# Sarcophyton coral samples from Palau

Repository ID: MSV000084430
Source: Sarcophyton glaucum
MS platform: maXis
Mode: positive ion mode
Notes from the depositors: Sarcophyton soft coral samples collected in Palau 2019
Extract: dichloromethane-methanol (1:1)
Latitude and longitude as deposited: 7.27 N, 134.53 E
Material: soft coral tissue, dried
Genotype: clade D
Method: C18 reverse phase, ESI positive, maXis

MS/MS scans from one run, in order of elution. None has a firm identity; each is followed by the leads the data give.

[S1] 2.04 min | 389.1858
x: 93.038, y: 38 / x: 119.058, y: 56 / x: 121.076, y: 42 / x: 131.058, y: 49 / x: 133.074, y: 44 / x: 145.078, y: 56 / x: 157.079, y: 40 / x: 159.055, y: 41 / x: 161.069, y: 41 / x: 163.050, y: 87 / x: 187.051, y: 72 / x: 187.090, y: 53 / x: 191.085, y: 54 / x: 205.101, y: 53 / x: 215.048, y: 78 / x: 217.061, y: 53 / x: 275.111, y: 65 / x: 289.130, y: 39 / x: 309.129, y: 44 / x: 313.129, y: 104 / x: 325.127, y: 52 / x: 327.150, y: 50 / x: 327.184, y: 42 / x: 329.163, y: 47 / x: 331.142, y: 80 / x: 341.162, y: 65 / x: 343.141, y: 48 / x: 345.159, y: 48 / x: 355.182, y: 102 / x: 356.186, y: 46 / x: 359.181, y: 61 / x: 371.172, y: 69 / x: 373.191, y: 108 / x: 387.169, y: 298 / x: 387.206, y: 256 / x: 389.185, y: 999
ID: Losses from the precursor: C2H4O2 to 329.163. Formula: undetermined. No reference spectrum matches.

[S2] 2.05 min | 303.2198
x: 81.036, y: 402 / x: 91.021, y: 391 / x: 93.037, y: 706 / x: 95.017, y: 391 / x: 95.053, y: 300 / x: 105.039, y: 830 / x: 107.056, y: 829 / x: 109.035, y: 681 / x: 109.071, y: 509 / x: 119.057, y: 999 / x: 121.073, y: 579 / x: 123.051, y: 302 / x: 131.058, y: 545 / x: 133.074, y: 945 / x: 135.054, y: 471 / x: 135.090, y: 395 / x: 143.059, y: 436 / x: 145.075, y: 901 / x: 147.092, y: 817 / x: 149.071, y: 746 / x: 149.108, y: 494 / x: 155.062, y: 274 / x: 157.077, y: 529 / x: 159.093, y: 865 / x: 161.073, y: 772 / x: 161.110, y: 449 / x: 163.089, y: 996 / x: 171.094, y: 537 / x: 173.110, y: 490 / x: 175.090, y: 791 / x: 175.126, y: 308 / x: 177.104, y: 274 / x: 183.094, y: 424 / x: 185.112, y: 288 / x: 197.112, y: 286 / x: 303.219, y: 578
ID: Small ions: 149.108 C9H13N2+. Formula: undetermined. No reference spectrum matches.

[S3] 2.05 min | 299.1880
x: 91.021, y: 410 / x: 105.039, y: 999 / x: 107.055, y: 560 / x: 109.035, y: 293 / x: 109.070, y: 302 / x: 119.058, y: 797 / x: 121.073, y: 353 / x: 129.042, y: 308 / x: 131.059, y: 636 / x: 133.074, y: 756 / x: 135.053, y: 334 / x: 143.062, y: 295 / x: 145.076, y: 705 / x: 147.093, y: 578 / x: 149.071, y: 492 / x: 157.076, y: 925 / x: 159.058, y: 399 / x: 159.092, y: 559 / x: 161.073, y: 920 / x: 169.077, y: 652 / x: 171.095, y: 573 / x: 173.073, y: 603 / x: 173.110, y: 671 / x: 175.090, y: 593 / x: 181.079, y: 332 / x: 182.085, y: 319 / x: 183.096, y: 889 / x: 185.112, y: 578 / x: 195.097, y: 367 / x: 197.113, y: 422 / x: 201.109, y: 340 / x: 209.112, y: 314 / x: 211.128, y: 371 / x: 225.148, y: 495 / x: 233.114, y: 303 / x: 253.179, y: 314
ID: Formula: undetermined. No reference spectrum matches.

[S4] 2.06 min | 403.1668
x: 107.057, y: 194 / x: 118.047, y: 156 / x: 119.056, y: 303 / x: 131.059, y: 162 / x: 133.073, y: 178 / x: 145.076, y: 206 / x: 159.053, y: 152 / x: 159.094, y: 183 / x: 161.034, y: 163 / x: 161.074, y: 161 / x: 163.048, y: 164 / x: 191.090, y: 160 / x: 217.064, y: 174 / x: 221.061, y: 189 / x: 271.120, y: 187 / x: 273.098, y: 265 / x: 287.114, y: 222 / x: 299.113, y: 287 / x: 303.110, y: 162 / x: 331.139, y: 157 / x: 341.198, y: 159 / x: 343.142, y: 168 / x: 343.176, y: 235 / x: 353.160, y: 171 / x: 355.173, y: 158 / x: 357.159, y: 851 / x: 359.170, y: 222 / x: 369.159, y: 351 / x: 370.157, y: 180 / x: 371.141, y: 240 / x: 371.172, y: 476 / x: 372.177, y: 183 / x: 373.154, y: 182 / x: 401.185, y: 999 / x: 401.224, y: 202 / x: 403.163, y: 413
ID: Formula: undetermined. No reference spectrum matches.

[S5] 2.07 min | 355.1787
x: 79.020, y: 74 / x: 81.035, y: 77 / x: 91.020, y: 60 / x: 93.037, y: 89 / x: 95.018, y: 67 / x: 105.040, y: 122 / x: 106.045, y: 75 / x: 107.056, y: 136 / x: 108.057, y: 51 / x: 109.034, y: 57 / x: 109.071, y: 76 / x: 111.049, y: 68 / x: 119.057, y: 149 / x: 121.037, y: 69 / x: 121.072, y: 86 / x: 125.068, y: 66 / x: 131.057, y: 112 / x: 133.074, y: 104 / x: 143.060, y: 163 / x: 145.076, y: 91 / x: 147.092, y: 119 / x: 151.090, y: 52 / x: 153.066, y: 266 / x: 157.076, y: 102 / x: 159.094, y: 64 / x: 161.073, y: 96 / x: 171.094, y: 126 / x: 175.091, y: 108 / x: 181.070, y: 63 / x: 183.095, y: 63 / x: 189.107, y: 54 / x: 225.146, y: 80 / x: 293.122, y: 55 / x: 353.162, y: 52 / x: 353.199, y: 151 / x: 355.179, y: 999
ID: Small ions: 153.066 C7H9N2O2+. Formula: undetermined. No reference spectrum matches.

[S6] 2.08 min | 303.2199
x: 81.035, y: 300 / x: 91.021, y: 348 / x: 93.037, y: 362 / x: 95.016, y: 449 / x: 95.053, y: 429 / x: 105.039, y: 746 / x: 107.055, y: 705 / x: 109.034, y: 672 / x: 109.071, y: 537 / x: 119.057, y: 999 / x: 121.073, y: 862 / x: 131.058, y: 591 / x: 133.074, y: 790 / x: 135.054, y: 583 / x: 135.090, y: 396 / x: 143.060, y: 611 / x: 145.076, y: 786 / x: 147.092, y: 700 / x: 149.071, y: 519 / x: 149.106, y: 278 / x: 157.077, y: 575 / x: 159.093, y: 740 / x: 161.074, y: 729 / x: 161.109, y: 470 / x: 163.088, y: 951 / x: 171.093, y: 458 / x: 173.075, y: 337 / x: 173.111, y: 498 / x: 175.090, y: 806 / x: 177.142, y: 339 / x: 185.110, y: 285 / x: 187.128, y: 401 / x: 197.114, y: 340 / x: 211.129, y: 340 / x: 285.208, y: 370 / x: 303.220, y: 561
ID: Losses from the precursor: H2O to 285.208. Formula: undetermined. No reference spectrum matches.

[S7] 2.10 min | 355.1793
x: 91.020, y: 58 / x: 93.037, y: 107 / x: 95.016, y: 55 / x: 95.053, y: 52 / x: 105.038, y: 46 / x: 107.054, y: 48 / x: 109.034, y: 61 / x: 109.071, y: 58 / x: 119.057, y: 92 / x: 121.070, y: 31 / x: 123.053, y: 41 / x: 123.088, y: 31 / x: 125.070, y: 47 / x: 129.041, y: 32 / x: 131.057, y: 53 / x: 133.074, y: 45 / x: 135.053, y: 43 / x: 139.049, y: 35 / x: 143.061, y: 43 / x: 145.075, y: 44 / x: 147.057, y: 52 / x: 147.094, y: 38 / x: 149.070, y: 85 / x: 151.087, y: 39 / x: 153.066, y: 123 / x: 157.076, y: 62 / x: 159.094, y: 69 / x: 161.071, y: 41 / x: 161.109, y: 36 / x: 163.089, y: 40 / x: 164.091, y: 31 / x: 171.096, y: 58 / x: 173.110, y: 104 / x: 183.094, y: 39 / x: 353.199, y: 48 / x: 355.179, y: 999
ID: Small ions: 153.066 C7H9N2O2+, 151.087 C8H11N2O+. Formula: undetermined. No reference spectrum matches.

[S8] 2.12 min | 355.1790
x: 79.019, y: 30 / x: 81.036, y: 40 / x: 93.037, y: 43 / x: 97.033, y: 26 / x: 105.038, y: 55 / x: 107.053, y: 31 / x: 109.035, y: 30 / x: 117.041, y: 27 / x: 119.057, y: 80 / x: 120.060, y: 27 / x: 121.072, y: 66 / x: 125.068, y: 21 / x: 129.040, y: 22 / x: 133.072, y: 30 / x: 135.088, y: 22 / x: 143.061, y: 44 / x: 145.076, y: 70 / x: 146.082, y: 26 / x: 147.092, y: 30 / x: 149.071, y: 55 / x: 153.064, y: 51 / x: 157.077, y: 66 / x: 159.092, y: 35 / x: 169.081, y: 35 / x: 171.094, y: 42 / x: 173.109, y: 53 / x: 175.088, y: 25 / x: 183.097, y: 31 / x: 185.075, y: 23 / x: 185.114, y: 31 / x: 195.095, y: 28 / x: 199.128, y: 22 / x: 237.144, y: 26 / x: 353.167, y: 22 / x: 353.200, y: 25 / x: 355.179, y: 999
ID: Formula: undetermined. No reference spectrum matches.

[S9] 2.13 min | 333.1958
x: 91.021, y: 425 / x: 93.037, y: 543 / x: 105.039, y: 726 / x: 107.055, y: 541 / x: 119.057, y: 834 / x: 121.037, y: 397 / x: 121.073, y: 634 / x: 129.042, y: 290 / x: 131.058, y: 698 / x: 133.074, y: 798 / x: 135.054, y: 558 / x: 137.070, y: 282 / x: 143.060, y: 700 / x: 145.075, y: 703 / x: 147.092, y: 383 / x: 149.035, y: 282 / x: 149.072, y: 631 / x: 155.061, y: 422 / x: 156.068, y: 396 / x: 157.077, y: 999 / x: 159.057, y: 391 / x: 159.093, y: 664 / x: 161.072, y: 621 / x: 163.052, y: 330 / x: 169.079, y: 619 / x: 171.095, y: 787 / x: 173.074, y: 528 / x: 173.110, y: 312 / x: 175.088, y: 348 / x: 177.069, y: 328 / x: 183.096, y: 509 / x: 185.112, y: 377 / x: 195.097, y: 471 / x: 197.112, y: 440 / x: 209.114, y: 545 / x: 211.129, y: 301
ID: Small ions: 155.061 C10H7N2+. Formula: undetermined. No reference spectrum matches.

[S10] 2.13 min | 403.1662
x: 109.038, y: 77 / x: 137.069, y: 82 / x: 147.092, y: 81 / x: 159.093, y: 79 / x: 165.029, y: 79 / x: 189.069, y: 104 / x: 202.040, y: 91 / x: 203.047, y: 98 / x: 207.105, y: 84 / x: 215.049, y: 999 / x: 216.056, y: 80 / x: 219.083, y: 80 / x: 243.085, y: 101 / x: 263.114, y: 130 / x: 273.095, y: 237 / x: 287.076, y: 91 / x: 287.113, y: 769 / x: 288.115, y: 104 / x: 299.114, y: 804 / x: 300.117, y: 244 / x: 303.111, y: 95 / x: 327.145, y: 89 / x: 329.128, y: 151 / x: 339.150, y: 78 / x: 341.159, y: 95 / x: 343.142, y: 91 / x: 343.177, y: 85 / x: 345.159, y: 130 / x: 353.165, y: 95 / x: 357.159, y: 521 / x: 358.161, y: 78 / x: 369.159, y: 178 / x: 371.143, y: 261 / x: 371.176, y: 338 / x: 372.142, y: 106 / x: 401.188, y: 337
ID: Likely calcium adduct ion: CaC18H30NO5Na+.

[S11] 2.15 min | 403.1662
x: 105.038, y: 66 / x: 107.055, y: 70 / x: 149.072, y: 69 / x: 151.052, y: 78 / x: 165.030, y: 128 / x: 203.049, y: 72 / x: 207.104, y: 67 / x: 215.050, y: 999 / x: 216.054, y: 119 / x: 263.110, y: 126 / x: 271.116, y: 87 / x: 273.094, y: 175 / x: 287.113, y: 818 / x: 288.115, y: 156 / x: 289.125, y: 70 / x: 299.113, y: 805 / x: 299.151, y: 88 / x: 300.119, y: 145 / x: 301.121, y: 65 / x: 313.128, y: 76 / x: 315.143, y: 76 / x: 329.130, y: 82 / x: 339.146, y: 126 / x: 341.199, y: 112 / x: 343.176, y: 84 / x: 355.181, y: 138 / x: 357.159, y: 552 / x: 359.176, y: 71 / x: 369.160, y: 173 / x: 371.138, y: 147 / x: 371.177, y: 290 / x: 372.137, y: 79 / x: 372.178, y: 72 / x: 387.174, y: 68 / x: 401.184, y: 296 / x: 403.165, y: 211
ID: Losses from the precursor: CH4O to 371.138, CH2O2 to 357.159. Formula: undetermined. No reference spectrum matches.

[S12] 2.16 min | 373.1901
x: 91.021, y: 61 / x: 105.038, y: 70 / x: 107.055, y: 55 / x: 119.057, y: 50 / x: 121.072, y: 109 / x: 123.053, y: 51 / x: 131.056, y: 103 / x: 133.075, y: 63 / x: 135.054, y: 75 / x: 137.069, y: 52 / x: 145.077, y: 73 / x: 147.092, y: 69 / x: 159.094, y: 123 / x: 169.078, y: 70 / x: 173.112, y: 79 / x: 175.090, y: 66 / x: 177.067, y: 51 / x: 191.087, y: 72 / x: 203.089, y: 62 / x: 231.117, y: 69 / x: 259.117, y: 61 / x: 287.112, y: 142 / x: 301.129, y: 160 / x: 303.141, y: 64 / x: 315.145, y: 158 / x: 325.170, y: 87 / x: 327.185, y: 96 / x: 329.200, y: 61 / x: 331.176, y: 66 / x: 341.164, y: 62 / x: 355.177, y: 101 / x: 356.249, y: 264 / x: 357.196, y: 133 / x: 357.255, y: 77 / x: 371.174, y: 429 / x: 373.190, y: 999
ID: Losses from the precursor: CH4O to 341.164, CO2 to 329.200, CH2O2 to 327.185. Formula: undetermined. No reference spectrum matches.

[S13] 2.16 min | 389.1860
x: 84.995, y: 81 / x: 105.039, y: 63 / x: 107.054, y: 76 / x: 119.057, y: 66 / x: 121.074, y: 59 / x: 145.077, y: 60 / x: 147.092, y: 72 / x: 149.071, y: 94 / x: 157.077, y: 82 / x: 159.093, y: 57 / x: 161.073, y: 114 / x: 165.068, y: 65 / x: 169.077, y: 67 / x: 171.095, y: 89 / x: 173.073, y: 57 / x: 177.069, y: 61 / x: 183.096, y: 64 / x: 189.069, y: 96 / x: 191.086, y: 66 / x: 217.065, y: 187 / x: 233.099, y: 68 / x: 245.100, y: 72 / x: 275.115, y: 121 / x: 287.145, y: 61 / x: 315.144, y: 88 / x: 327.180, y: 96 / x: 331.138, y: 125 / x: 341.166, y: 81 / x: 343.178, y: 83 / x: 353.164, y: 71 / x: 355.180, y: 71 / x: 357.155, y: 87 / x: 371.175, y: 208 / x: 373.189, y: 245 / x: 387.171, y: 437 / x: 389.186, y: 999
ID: Losses from the precursor: H2O to 371.175, 2 H2O to 353.164. Formula: undetermined. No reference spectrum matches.

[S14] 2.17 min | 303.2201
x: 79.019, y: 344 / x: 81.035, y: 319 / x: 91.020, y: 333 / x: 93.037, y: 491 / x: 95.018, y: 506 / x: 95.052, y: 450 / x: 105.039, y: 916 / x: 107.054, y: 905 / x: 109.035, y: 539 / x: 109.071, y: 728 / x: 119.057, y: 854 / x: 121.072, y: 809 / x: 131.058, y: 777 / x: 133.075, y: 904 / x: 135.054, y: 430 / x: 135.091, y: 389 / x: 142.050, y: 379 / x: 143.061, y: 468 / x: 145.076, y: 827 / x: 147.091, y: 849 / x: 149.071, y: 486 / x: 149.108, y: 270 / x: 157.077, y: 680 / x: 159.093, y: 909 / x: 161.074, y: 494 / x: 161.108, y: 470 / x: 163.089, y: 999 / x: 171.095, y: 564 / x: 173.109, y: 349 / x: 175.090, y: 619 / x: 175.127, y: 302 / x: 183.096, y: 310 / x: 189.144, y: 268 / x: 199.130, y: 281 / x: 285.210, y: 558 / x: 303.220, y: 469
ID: Losses from the precursor: H2O to 285.210. Small ions: 149.108 C9H13N2+. Formula: undetermined. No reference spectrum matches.

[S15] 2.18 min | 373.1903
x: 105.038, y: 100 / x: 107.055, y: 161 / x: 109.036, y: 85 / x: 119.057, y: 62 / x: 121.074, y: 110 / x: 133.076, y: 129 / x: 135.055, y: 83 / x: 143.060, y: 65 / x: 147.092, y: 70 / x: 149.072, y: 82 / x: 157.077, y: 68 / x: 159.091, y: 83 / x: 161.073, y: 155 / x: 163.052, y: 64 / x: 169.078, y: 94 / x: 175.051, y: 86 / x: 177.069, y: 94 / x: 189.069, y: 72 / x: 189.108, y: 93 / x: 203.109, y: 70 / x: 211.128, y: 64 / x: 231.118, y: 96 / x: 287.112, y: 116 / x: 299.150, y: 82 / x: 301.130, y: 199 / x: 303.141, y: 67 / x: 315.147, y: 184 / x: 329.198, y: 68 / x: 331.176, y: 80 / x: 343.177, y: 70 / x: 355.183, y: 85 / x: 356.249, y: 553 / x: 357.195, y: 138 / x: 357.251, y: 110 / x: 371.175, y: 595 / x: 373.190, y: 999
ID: Formula: undetermined. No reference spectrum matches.
